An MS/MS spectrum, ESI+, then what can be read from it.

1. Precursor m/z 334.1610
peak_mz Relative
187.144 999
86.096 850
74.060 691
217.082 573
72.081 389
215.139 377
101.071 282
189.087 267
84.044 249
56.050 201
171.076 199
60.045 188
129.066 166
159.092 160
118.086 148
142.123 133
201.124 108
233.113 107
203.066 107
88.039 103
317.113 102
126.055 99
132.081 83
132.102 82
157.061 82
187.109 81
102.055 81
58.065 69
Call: [M+H]+ of C13H23N3O7; a weak lead is Thr-Asp-Val, CC(C)C(NC(=O)C(CC(=O)O)NC(=O)C(N)C(C)O)C(=O)O or something close to it. Estimated probability 0.56. Observed at 43 s.
Peak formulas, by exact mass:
  233.113: C9H17N2O5+
  217.082: C8H13N2O5+
  215.139: C10H19N2O3+
  203.066: C7H11N2O5+
  201.124: C9H17N2O3+
  189.087: C7H13N2O4+
  187.144: C9H19N2O2+
  171.076: C7H11N2O3+
  159.092: C10H11N2+
  157.061: C6H9N2O3+
  142.123: C8H16NO+
  132.102: C6H14NO2+
  132.081: C9H10N+
  129.066: C5H9N2O2+
  126.055: C6H8NO2+
  118.086: C5H12NO2+
  102.055: C4H8NO2+
  101.071: C4H9N2O+
  88.039: C3H6NO2+
  86.096: C5H12N+
  84.044: C4H6NO+
  74.060: C3H8NO+
  72.081: C4H10N+
  60.045: C2H6NO+
  58.065: C3H8N+
  56.050: C3H6N+
Possible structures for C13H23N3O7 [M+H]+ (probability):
  Thr-Asp-Val, CC(C)C(NC(=O)C(CC(=O)O)NC(=O)C(N)C(C)O)C(=O)O: 56%
  something else: 44%

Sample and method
Sample origin: Mus musculus
MS platform: Q Exactive
Study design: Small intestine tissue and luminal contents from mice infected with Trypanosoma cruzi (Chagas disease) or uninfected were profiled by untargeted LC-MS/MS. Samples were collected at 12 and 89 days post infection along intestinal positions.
Time: 89 days post infection
Treatment: uninfected control
Method: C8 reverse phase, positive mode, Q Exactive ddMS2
Material: small intestine contents
Project: Mice GIMap Small-Intestine Positive
Repository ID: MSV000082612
